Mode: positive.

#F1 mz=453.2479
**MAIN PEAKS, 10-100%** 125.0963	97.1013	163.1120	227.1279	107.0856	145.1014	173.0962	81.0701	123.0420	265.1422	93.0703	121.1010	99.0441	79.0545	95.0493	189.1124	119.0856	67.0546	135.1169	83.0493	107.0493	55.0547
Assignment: The ion at 227.1279 would be the monomer if this is a proton-bound dimer. By mass alone: 163.1120 C11H15O+, 145.1014 C11H13+, 135.1169 C10H15+, 125.0963 C8H13O+, 121.1010 C9H13+, 119.0856 C9H11+, 107.0856 C8H11+, 107.0493 C7H7O+, 99.0441 C5H7O2+, 97.1013 C7H13+, 95.0493 C6H7O+, 93.0703 C7H9+, 83.0493 C5H7O+, 81.0701 C6H9+, 79.0545 C6H7+, 67.0546 C5H7+, 55.0547 C4H7+. No confident formula. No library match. RT 4.5 min.

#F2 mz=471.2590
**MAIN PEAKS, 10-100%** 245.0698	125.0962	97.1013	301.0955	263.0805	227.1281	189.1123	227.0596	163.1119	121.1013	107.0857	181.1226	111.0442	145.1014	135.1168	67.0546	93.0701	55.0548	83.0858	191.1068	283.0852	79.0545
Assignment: Likely formula C24H38O9 ([M+H]+, ion C24H39O9+). RT 4.5 min.
Peaks:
- 55.0548: C4H7+
- 67.0546: C5H7+
- 79.0545: C6H7+
- 83.0858: C6H11+
- 93.0701: C7H9+
- 97.1013: C7H13+
- 107.0857: C8H11+
- 111.0442: C6H7O2+
- 121.1013: C9H13+
- 125.0962: C8H13O+
- 135.1168: C10H15+
- 145.1014: C11H13+
- 163.1119: C11H15O+
- 181.1226: C11H17O2+
- 189.1123: C9H17O4+
- 191.1068: C12H15O2+
- 227.1281: C12H19O4+

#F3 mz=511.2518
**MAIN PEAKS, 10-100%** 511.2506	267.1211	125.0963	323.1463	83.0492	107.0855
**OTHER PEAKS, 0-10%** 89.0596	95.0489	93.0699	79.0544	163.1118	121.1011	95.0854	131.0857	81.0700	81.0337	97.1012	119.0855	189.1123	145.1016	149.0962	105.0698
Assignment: Best ion formula, uncertain: C24H40NaO10+. RT 4.5 min.
Peaks:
- 79.0544: C6H7+
- 81.0337: C5H5O+
- 81.0700: C6H9+
- 83.0492: C5H7O+
- 89.0596: C4H9O2+
- 93.0699: C7H9+
- 95.0489: C6H7O+
- 95.0854: C7H11+
- 97.1012: C7H13+
- 105.0698: C8H9+
- 107.0855: C8H11+
- 119.0855: C9H11+
- 121.1011: C9H13+
- 125.0963: C8H13O+
- 131.0857: C10H11+
- 145.1016: C11H13+
- 149.0962: C10H13O+
- 163.1118: C11H15O+
- 189.1123: C9H17O4+
- 267.1211: C12H20NaO5+
- 323.1463: C15H24NaO6+
- 511.2506: C24H40NaO10+ precursor

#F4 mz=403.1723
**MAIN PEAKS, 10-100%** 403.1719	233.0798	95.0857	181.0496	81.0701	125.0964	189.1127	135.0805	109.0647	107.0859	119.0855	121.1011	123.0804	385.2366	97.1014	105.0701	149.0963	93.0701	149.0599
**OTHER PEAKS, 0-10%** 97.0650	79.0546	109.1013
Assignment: Best ion formula, uncertain: C20H28NaO7+. RT 4.5 min.
Peaks:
- 79.0546: C6H7+
- 81.0701: C6H9+
- 93.0701: C7H9+
- 95.0857: C7H11+
- 97.0650: C6H9O+
- 97.1014: C7H13+
- 105.0701: C8H9+
- 107.0859: C8H11+
- 109.0647: C7H9O+
- 109.1013: C8H13+
- 119.0855: C9H11+
- 121.1011: C9H13+
- 123.0804: C8H11O+
- 125.0964: C8H13O+
- 135.0805: C9H11O+
- 149.0599: C9H9O2+
- 149.0963: C10H13O+
- 181.0496: C9H9O4+
- 189.1127: C9H17O4+
- 233.0798: C11H14NaO4+
- 403.1719: C20H28NaO7+ precursor

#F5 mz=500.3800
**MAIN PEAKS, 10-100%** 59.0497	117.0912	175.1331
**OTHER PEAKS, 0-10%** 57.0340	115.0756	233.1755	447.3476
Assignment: [M+NH4]+ of C24H50O9, probably PPG (8), CC(O)COC(C)COC(C)COC(C)COC(C)COC(C)COC(C)COC(C)CO. Likely class: Organooxygen compounds. RT 4.5 min.
Peaks:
- 57.0340: C3H5O+
- 59.0497: C3H7O+
- 115.0756: C6H11O2+
- 117.0912: C6H13O2+
- 175.1331: C9H19O3+
Structure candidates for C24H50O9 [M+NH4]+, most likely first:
- PPG (8), CC(O)COC(C)COC(C)COC(C)COC(C)COC(C)COC(C)COC(C)CO: 72%
- CC(O)COC(C)COC(C)COC(C)COCC(C)OCC(C)OCC(C)OCC(C)O: 6%
- other: 22%

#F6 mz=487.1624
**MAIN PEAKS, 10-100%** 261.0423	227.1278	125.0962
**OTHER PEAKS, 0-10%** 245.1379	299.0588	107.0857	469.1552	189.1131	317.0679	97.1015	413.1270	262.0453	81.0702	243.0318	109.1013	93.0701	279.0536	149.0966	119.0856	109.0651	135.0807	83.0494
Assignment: By mass alone: 125.0962 C8H13O+, 109.1013 C8H13+, 107.0857 C8H11+, 97.1015 C7H13+, 81.0702 C6H9+. Candidate ion formulas, none certain: C22H31O10S+ 0.21. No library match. RT 4.6 min.

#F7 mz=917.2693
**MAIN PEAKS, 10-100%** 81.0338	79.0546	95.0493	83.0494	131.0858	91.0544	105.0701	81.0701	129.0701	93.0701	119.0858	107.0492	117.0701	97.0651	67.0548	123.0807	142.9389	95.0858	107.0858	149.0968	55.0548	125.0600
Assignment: By mass alone: 149.0968 C10H13O+, 131.0858 C10H11+, 129.0701 C10H9+, 125.0600 C7H9O2+, 123.0807 C8H11O+, 119.0858 C9H11+, 117.0701 C9H9+, 107.0858 C8H11+, 107.0492 C7H7O+, 105.0701 C8H9+, 97.0651 C6H9O+, 95.0858 C7H11+, 95.0493 C6H7O+, 93.0701 C7H9+, 91.0544 C7H7+, 83.0494 C5H7O+, 81.0701 C6H9+, 81.0338 C5H5O+, 79.0546 C6H7+, 67.0548 C5H7+, 55.0548 C4H7+. No confident formula. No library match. RT 4.6 min.

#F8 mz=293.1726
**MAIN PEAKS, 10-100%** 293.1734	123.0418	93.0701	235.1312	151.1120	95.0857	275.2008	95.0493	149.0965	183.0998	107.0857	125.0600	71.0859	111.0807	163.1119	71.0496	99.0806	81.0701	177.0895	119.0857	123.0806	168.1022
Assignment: Best ion formula, uncertain: C15H26NaO4+. A better scan would help confirm this. RT 4.6 min.
Peaks:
- 71.0496: C4H7O+
- 71.0859: C5H11+
- 81.0701: C6H9+
- 93.0701: C7H9+
- 95.0493: C6H7O+
- 95.0857: C7H11+
- 99.0806: C6H11O+
- 107.0857: C8H11+
- 111.0807: C7H11O+
- 119.0857: C9H11+
- 123.0418: C5H8NaO2+
- 123.0806: C8H11O+
- 125.0600: C7H9O2+
- 149.0965: C10H13O+
- 151.1120: C10H15O+
- 163.1119: C11H15O+
- 177.0895: C9H14NaO2+
- 183.0998: C8H16NaO3+
- 235.1312: C12H20NaO3+ loss of C3H6O
- 293.1734: C15H26NaO4+ precursor

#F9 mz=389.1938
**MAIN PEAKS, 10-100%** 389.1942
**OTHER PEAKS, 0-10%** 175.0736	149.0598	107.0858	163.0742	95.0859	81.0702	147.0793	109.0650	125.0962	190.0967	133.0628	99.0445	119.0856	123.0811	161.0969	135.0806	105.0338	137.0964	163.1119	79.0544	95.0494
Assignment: Best ion formula, uncertain: C20H30NaO6+. RT 4.6 min.
Peaks:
- 79.0544: C6H7+
- 81.0702: C6H9+
- 95.0494: C6H7O+
- 95.0859: C7H11+
- 99.0445: C5H7O2+
- 105.0338: C7H5O+
- 107.0858: C8H11+
- 109.0650: C7H9O+
- 119.0856: C9H11+
- 123.0811: C8H11O+
- 125.0962: C8H13O+
- 133.0628: C7H10NaO+
- 135.0806: C9H11O+
- 137.0964: C9H13O+
- 149.0598: C9H9O2+
- 161.0969: C11H13O+
- 163.1119: C11H15O+
- 175.0736: C9H12NaO2+
- 389.1942: C20H30NaO6+ precursor

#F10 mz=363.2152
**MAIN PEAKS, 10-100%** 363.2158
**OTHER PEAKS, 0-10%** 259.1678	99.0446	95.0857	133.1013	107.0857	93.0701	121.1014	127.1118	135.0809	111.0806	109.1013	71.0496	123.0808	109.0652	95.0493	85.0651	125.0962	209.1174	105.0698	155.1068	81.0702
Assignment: Best ion formula, uncertain: C21H31O5+. RT 4.6 min.
Peaks:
- 71.0496: C4H7O+
- 81.0702: C6H9+
- 85.0651: C5H9O+
- 93.0701: C7H9+
- 95.0493: C6H7O+
- 95.0857: C7H11+
- 99.0446: C5H7O2+
- 105.0698: C8H9+
- 107.0857: C8H11+
- 109.0652: C7H9O+
- 109.1013: C8H13+
- 111.0806: C7H11O+
- 121.1014: C9H13+
- 123.0808: C8H11O+
- 125.0962: C8H13O+
- 127.1118: C8H15O+
- 133.1013: C10H13+
- 135.0809: C9H11O+
- 155.1068: C9H15O2+
- 209.1174: C12H17O3+
- 363.2158: C21H31O5+ precursor

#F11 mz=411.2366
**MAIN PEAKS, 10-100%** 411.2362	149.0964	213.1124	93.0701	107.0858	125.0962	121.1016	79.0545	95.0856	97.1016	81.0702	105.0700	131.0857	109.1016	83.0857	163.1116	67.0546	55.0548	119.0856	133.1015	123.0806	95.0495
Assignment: Best ion formula, uncertain: C22H35O7+. Another ion of the same compound would help confirm this. RT 4.6 min.
Peaks:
- 55.0548: C4H7+
- 67.0546: C5H7+
- 79.0545: C6H7+
- 81.0702: C6H9+
- 83.0857: C6H11+
- 93.0701: C7H9+
- 95.0495: C6H7O+
- 95.0856: C7H11+
- 97.1016: C7H13+
- 105.0700: C8H9+
- 107.0858: C8H11+
- 109.1016: C8H13+
- 119.0856: C9H11+
- 121.1016: C9H13+
- 123.0806: C8H11O+
- 125.0962: C8H13O+
- 131.0857: C10H11+
- 133.1015: C10H13+
- 149.0964: C10H13O+
- 163.1116: C11H15O+
- 213.1124: C11H17O4+
- 411.2362: C22H35O7+ precursor

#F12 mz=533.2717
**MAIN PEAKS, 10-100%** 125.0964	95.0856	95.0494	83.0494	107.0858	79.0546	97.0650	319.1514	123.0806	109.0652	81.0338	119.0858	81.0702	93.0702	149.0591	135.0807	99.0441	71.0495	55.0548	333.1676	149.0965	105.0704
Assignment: By mass alone: 149.0965 C10H13O+, 135.0807 C9H11O+, 125.0964 C8H13O+, 123.0806 C8H11O+, 119.0858 C9H11+, 109.0652 C7H9O+, 107.0858 C8H11+, 105.0704 C8H9+, 99.0441 C5H7O2+, 97.0650 C6H9O+, 95.0856 C7H11+, 95.0494 C6H7O+, 93.0702 C7H9+, 83.0494 C5H7O+, 81.0702 C6H9+, 81.0338 C5H5O+, 79.0546 C6H7+, 71.0495 C4H7O+, 55.0548 C4H7+. Candidate ion formulas, none certain: C24H41N2O11+ 0.25; C27H42NaO9+ 0.14; C33H41O4S+ 0.09. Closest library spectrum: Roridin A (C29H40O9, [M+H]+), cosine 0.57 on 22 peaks; too weak to name it. RT 4.6 min.

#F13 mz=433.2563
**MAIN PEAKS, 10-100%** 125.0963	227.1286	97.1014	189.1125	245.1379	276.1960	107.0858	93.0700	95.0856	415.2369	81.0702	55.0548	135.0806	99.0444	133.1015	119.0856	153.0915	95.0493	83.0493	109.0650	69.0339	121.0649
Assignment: By mass alone: 135.0806 C9H11O+, 133.1015 C10H13+, 125.0963 C8H13O+, 121.0649 C8H9O+, 119.0856 C9H11+, 109.0650 C7H9O+, 107.0858 C8H11+, 99.0444 C5H7O2+, 97.1014 C7H13+, 95.0856 C7H11+, 95.0493 C6H7O+, 93.0700 C7H9+, 83.0493 C5H7O+, 81.0702 C6H9+, 69.0339 C4H5O+, 55.0548 C4H7+. No confident formula. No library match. RT 4.6 min.

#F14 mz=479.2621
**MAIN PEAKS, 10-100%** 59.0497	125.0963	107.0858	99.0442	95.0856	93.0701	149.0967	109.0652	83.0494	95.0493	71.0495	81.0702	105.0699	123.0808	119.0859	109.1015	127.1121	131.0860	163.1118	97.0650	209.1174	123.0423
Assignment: By mass alone: 149.0967 C10H13O+, 131.0860 C10H11+, 127.1121 C8H15O+, 125.0963 C8H13O+, 123.0808 C8H11O+, 119.0859 C9H11+, 109.1015 C8H13+, 109.0652 C7H9O+, 107.0858 C8H11+, 105.0699 C8H9+, 99.0442 C5H7O2+, 97.0650 C6H9O+, 95.0856 C7H11+, 95.0493 C6H7O+, 93.0701 C7H9+, 83.0494 C5H7O+, 81.0702 C6H9+, 71.0495 C4H7O+, 59.0497 C3H7O+. No confident formula. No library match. RT 4.6 min.

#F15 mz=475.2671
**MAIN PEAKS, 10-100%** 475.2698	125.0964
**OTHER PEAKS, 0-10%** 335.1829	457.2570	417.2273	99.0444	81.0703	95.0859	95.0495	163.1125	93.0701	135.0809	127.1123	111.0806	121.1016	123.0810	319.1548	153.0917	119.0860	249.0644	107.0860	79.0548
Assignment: Losses from the precursor: H2O to 457.2570. By mass alone: 163.1125 C11H15O+, 153.0917 C9H13O2+, 135.0809 C9H11O+, 127.1123 C8H15O+, 125.0964 C8H13O+, 123.0810 C8H11O+, 121.1016 C9H13+, 119.0860 C9H11+, 111.0806 C7H11O+, 107.0860 C8H11+, 99.0444 C5H7O2+, 95.0859 C7H11+, 95.0495 C6H7O+, 93.0701 C7H9+, 81.0703 C6H9+, 79.0548 C6H7+. Candidate ion formulas, none certain: C25H40NaO7+ 0.18. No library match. RT 4.6 min.

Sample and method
Organism or sample type: Homo sapiens
MS platform: Q Exactive
Preparation in this study: Swabs extracted with 100% water, 50% or 90% ethanol, or 50% or 90% methanol; C18 reversed-phase UHPLC, Q Exactive, positive mode LC-MS/MS.
Swab type: S2
Extract: 90% methanol
Material: feces
Method: C18 RP-UHPLC Q Exactive positive
Project: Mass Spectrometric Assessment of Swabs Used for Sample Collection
